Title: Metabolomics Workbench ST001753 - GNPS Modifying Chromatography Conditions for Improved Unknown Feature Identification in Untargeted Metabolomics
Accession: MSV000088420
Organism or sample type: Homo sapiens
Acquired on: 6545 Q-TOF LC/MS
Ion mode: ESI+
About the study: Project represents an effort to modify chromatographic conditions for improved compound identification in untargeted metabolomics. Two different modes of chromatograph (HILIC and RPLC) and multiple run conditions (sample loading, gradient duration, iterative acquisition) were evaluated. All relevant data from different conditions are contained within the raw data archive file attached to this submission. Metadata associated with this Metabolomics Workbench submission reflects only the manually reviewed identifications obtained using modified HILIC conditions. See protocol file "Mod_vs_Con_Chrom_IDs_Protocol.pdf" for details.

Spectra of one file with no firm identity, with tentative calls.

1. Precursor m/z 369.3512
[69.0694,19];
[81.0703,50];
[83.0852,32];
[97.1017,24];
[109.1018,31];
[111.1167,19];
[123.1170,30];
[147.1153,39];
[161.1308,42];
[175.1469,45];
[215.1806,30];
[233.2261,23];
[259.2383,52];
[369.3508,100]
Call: The ion is C27H45+.
Structure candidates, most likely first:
- 15% Cholesterol, CC(C)CCCC(C)C1CCC2C3CC=C4CC(O)CCC4(C)C3CCC12C as [M+H-H2O]+
- 5% 5alpha-cholest-7-en-3beta-ol, CC(C)CCCC(C)C1CCC2C3=CCC4CC(O)CCC4(C)C3CCC21C as [M+H-H2O]+
- 3% 9,10-seco-5,7,10(19)-cholestatriene, C=C1CCCCC1=CC=C1CCCC2(C)C1CCC2C(C)CCCC(C)C as [M+H]+
- 77% other
Assigned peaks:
- 69.0694 = C5H9+
- 81.0703 = C6H9+
- 83.0852 = C6H11+
- 97.1017 = C7H13+
- 109.1018 = C8H13+
- 111.1167 = C8H15+
- 123.1170 = C9H15+
- 175.1469 = C13H19+
- 233.2261 = C17H29+
- 369.3508 = C27H45+ precursor

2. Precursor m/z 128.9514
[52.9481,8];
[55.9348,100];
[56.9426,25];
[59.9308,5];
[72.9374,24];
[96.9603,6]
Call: Reads as inorganic or metal-containing ion.

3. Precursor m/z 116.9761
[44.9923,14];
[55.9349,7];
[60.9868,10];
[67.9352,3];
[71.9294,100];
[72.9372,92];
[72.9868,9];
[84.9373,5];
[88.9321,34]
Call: Reads as inorganic or metal-containing ion.

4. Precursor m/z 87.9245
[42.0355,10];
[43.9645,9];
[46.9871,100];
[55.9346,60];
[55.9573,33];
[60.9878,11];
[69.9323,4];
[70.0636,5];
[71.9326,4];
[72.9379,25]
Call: Reads as inorganic or metal-containing ion.

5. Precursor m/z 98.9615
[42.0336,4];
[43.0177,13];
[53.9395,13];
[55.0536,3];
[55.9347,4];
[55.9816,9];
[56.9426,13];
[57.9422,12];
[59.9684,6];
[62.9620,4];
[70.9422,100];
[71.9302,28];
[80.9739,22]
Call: Reads as inorganic or metal-containing ion.

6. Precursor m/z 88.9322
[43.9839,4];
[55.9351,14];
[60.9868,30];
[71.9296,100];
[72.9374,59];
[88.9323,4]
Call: Reads as inorganic or metal-containing ion.

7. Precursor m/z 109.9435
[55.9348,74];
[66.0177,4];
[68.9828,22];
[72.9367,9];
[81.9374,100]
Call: Reads as inorganic or metal-containing ion.

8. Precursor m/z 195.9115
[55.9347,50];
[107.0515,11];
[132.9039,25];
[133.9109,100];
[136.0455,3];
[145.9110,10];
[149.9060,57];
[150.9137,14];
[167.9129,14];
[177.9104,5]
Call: Reads as inorganic or metal-containing ion.

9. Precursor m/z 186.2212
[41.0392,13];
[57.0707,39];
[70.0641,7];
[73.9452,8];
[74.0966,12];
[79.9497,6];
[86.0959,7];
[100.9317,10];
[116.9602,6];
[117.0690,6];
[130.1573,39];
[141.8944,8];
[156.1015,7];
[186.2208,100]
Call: The ion is C12H28N+.

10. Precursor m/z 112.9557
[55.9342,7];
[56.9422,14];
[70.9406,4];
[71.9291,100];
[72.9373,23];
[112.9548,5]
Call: Reads as inorganic or metal-containing ion.

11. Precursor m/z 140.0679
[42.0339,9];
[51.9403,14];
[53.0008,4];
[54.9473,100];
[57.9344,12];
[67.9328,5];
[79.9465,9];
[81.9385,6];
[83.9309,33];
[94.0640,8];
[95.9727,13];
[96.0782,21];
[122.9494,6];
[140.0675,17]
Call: Tentative composition C5H11NNaO2+. The call may need more than this one scan. Some main peaks are unassigned, so the spectrum may be mixed.

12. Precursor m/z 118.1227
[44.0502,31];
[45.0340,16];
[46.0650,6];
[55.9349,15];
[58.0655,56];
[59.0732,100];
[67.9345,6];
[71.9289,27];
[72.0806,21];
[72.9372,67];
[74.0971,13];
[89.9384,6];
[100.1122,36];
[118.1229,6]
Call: [M+H]+ of C6H15NO, probably N,N-Diethylethanolamine, CCN(CC)CCO.
Structure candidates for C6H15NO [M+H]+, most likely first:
- 84% N,N-Diethylethanolamine, CCN(CC)CCO
- 16% other
Assigned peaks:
- 44.0502 = C2H6N+ (C4H10O lost)
- 45.0340 = C2H5O+ (C4H11N lost)
- 46.0650 = C2H8N+ (C4H8O lost)
- 58.0655 = C3H8N+ (C3H8O lost)
- 72.0806 = C4H10N+ (C2H6O lost)
- 74.0971 = C4H12N+ (C2H4O lost)
- 100.1122 = C6H14N+ (H2O lost)
- 118.1229 = C6H16NO+ precursor

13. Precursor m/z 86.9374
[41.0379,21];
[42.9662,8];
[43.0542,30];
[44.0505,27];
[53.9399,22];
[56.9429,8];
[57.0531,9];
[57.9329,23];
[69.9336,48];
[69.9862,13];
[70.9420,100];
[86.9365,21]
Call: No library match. No formula scored well.

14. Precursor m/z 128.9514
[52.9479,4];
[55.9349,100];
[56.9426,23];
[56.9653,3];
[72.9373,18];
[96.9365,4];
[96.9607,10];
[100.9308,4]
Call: Reads as inorganic or metal-containing ion.

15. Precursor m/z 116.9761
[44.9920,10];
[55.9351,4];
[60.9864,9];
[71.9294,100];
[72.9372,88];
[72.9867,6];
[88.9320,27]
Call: Reads as inorganic or metal-containing ion.

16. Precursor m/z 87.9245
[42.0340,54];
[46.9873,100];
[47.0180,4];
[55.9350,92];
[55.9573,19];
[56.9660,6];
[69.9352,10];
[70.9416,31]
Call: Reads as inorganic or metal-containing ion.

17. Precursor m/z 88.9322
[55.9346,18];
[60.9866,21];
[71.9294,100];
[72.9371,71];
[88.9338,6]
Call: Reads as inorganic or metal-containing ion.

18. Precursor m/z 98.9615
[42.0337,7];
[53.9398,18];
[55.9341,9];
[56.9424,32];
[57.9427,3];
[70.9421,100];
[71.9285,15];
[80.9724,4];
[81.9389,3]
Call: Reads as inorganic or metal-containing ion.

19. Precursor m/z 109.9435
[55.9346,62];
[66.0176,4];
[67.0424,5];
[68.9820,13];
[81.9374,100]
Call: Reads as inorganic or metal-containing ion.

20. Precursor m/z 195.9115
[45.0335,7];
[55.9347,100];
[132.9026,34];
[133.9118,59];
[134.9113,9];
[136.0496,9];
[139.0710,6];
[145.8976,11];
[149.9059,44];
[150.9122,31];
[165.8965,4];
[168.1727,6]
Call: Reads as inorganic or metal-containing ion.

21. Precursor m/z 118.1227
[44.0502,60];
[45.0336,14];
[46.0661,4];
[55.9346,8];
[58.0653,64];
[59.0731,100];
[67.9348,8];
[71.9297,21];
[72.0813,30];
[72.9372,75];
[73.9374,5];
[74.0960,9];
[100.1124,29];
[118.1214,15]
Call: [M+H]+ of C6H15NO, probably N,N-Diethylethanolamine, CCN(CC)CCO.
Structure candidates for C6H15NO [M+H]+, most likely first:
- 84% N,N-Diethylethanolamine, CCN(CC)CCO
- 16% other
Assigned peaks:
- 44.0502 = C2H6N+ (C4H10O lost)
- 45.0336 = C2H5O+ (C4H11N lost)
- 58.0653 = C3H8N+ (C3H8O lost)
- 72.0813 = C4H10N+ (C2H6O lost)
- 74.0960 = C4H12N+ (C2H4O lost)
- 100.1124 = C6H14N+ (H2O lost)
- 118.1214 = C6H16NO+ precursor

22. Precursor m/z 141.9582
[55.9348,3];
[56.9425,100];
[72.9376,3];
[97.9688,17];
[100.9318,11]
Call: Reads as inorganic or metal-containing ion.

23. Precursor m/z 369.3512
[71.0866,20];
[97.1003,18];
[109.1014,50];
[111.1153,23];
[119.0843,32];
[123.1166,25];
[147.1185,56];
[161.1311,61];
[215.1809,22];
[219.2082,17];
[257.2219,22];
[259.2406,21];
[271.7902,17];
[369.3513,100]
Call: The ion is C27H45+.

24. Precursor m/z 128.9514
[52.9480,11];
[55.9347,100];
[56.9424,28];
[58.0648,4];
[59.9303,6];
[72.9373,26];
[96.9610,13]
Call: Reads as inorganic or metal-containing ion.

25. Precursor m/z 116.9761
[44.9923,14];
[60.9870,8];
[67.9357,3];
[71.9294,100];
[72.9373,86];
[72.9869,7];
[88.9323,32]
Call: Reads as inorganic or metal-containing ion.

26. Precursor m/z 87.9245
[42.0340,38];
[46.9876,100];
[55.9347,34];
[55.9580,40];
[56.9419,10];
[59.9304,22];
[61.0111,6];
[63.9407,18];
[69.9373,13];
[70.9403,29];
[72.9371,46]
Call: Reads as inorganic or metal-containing ion.

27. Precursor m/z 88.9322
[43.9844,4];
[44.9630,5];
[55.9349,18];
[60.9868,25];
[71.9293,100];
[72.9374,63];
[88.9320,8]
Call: Reads as inorganic or metal-containing ion.

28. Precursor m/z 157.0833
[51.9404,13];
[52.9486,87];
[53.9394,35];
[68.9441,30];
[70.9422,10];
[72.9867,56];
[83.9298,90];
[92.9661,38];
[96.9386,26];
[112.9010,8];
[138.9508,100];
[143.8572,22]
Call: Reads as inorganic or metal-containing ion.

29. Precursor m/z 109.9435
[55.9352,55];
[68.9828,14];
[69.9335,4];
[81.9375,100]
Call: Reads as inorganic or metal-containing ion.
